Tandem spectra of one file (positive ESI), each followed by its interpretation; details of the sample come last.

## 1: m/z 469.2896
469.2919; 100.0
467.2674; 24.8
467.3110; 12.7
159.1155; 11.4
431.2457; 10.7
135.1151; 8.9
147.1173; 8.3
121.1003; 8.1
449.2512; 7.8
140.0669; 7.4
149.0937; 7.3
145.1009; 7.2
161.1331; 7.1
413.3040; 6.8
Fragments with one fitting formula: 159.1155 C12H15+, 147.1173 C11H15+, 145.1009 C11H13+, 121.1003 C9H13+. Elutes at 6.0 min.

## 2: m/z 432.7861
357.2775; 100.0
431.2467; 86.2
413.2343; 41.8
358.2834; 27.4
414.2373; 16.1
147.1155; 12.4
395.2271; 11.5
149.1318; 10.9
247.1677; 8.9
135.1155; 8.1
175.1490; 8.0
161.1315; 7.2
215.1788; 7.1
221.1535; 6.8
Fragments with one fitting formula: 161.1315 C12H17+, 149.1318 C11H17+. Elutes at 6.8 min.

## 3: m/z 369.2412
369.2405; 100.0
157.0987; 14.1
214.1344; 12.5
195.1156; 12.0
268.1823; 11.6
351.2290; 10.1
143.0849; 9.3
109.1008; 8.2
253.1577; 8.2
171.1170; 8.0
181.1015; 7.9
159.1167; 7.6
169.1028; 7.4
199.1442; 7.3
Best ion formula, uncertain: C24H33O3+. Estimated probability 0.55. Elutes at 6.9 min.
Fragment ions: m/z 369.2405 C24H33O3+ (precursor); m/z 351.2290 C24H31O2+; m/z 268.1823 C19H24O+•; m/z 253.1577 C18H21O+; m/z 214.1344 C15H18O+•; m/z 195.1156 C15H15+; m/z 181.1015 C14H13+; m/z 171.1170 C13H15+; m/z 159.1167 C12H15+; m/z 143.0849 C11H11+; m/z 109.1008 C8H13+

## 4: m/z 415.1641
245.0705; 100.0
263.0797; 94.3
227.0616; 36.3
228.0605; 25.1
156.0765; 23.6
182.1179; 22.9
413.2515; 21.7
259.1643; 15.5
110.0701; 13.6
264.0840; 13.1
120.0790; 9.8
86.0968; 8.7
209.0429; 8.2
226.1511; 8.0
Fragments with one fitting formula: 110.0701 C5H8N3+, 86.0968 C5H12N+. Elutes at 4.4 min.

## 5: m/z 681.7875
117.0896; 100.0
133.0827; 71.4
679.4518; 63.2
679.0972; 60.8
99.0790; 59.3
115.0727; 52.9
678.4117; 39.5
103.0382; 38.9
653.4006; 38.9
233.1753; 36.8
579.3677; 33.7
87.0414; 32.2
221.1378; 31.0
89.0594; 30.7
Fragments with one fitting formula: 103.0382 C4H7O3+, 89.0594 C4H9O2+. Often a marker: 89.0594 (polyethylene glycol unit); isomers are possible. Elutes at 9.7 min.

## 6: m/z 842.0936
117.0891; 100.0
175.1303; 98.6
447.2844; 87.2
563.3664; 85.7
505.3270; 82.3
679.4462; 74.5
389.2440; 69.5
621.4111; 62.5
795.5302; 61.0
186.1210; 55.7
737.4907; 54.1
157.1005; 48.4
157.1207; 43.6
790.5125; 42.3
Fragments with one fitting formula: 157.1005 C12H13+. Elutes at 10.5 min.

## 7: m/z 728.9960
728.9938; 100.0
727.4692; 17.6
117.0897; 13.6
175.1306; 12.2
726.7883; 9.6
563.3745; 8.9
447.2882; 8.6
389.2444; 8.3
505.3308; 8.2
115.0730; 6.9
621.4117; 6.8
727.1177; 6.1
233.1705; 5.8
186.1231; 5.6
Not annotated. Elutes at 9.6 min.

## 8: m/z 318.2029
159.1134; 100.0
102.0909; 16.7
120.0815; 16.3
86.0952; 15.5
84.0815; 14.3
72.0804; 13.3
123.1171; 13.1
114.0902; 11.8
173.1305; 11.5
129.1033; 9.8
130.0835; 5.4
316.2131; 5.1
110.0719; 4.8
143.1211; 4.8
Best ion formula, uncertain: C14H28N3O5+. This ion alone may not settle the call. Elutes at 3.7 min.

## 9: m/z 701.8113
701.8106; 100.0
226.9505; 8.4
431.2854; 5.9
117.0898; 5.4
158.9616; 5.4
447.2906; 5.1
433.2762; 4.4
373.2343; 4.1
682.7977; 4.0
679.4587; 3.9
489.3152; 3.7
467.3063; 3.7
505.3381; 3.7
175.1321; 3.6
No confident match or formula. Elutes at 11.9 min.

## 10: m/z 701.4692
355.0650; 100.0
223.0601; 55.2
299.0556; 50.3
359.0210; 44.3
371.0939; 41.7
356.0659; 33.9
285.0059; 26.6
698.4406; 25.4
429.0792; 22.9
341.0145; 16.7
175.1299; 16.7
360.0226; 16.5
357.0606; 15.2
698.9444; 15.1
Unassigned. Elutes at 9.9 min.

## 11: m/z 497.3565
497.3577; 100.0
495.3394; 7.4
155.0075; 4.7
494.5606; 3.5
Best ion formula, uncertain: C30H50NaO4+. This scan alone may not settle the call. Elutes at 8.6 min.

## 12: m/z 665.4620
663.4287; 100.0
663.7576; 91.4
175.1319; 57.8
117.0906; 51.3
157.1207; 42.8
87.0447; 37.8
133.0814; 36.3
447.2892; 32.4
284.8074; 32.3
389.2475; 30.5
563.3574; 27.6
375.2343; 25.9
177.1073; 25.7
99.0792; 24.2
Fragments with one fitting formula: 87.0447 C4H7O2+. Elutes at 9.8 min.

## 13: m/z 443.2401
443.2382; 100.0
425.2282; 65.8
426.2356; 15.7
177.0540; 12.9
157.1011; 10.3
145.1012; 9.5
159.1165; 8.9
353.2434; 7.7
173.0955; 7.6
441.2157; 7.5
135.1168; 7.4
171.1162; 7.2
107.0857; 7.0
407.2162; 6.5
Best ion formula, uncertain: C24H36NaO6+. Estimated probability 0.72. Elutes at 5.0 min.
Fragment ions: m/z 443.2382 C24H36NaO6+ (precursor); m/z 426.2356 C24H35NaO5+•; m/z 425.2282 C24H34NaO5+; m/z 353.2434 C22H34NaO2+; m/z 177.0540 C10H9O3+; m/z 173.0955 C12H13O+; m/z 171.1162 C13H15+; m/z 159.1165 C12H15+; m/z 157.1011 C12H13+; m/z 145.1012 C11H13+; m/z 135.1168 C10H15+; m/z 107.0857 C8H11+

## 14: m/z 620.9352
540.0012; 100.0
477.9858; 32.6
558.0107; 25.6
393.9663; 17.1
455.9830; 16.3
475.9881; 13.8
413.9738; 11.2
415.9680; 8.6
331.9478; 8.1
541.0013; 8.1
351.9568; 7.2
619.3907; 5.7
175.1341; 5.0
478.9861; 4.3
Likely inorganic or metal-containing ion. Estimated probability 0.80. Elutes at 8.4 min.

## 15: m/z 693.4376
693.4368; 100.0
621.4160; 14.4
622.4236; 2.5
Likely CCCCCCCCCCOCCOCCOCCOCCOCCOCCOCCOCCOCCOCCOCCC(=O)O or a close isomer (C33H66O13, [M+Na]+). Estimated probability 0.71. Elutes at 6.5 min.

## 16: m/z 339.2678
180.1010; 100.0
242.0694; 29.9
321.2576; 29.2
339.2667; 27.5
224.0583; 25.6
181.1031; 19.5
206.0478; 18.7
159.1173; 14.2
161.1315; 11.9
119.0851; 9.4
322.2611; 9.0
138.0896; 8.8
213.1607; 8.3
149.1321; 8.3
Best ion formula, uncertain: C24H35O+. May be an in-source fragment. Some main peaks are unassigned, so the spectrum may be mixed. Elutes at 6.0 min.

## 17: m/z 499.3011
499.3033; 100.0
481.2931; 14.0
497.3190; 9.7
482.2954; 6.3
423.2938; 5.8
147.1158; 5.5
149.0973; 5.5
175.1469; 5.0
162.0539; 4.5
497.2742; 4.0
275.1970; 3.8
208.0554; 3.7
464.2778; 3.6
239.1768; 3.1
Fragments with one fitting formula: 147.1158 C11H15+. Elutes at 5.9 min.

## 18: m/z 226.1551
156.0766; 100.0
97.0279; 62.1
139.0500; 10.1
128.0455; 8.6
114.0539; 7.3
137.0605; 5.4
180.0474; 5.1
Fragments with one fitting formula: 114.0539 C5H8NO2+. Ranked ion formulas (unconfirmed): C11H20N3O2+ (62% of fragment height). Elutes at 4.5 min.

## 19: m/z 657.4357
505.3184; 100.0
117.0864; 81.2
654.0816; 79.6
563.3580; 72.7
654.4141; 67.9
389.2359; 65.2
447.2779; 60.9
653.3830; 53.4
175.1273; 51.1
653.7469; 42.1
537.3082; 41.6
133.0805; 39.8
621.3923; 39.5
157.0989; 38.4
Not annotated. Elutes at 10.1 min.

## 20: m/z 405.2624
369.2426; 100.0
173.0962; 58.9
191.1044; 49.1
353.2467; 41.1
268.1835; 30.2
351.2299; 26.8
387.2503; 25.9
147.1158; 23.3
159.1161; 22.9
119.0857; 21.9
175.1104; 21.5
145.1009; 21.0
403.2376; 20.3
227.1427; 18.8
Likely formula C24H36O5 ([M+H]+, ion C24H37O5+). Class: Steroids and steroid derivatives. Estimated probability 0.86. Elutes at 5.2 min.
Fragment ions: m/z 387.2503 C24H35O4+; m/z 369.2426 C24H33O3+; m/z 351.2299 C24H31O2+; m/z 227.1427 C16H19O+; m/z 175.1104 C12H15O+; m/z 173.0962 C12H13O+; m/z 159.1161 C12H15+; m/z 147.1158 C11H15+; m/z 145.1009 C11H13+; m/z 119.0857 C9H11+
Chance of each structure for C24H36O5 [M+H]+: 2beta,3beta-Dihydroxy-6-oxo-5alpha-chol-7-en-24-oic acid, CC(CCC(=O)O)C1CCC2C3=CC(=O)C4CC(O)C(O)CC4(C)C3CCC21C, p=0.32; 6,7-diketolithocholic acid, CC(CCC(=O)O)C1CCC2C3C(=O)C(=O)C4CC(O)CCC4(C)C3CCC12C, p=0.07; none of these, p=0.61

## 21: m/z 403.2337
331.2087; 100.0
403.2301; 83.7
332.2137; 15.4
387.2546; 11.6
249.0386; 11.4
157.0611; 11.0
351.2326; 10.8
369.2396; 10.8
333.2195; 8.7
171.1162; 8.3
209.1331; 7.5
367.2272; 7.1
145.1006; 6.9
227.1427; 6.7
Fragments with one fitting formula: 171.1162 C13H15+, 145.1006 C11H13+. Elutes at 5.0 min.

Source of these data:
Species: Rattus norvegicus
Instrument: impact
Sample: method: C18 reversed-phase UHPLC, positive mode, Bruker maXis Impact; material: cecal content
